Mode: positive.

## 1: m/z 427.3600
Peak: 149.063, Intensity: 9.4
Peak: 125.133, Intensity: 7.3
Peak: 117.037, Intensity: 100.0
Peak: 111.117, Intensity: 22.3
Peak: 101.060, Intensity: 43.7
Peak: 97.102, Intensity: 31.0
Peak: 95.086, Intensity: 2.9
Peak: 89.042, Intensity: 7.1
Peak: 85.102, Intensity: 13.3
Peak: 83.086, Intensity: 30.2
Candidate ion formulas, none certain: C26H51O2S+, score 0.40. Low-mass fragments fit 125.133 C9H17+, 111.117 C8H15+, 101.060 C5H9O2+, 97.102 C7H13+, 83.086 C6H11+. tR 782 s.

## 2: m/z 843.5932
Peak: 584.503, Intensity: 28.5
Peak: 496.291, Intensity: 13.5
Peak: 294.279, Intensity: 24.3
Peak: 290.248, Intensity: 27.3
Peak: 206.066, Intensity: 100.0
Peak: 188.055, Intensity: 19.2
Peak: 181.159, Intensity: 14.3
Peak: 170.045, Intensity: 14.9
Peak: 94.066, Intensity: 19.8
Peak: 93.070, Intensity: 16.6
Low-mass fragments fit 170.045 C7H8NO4+, 94.066 C6H8N+, 93.070 C7H9+. tR 784 s.

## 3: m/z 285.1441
Peak: 285.145, Intensity: 100.0 C13H21N2O5+ precursor
Peak: 270.120, Intensity: 14.7
Peak: 241.081, Intensity: 16.3
Peak: 233.900, Intensity: 10.8
Peak: 226.132, Intensity: 13.5 C11H18N2O3+•
Peak: 197.092, Intensity: 27.9 C9H13N2O3+ (loss of C4H8O2)
Peak: 172.133, Intensity: 16.7 C9H18NO2+
Peak: 112.112, Intensity: 33.9 C7H14N+
Peak: 86.097, Intensity: 22.2 C5H12N+
Peak: 80.948, Intensity: 11.0
Ion formula probably C13H21N2O5+. This spectrum alone may not be enough to confirm it. Estimated probability 0.74. tR 784 s.
Ranked candidates for C13H20N2O5 [M+H]+: 0.20 Palythene, CC=CNC1=C(OC)C(=NCC(=O)O)CC(O)(CO)C1; 0.80 other

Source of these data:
Source given for the study: environmental samples
Instrument: Q Exactive
Run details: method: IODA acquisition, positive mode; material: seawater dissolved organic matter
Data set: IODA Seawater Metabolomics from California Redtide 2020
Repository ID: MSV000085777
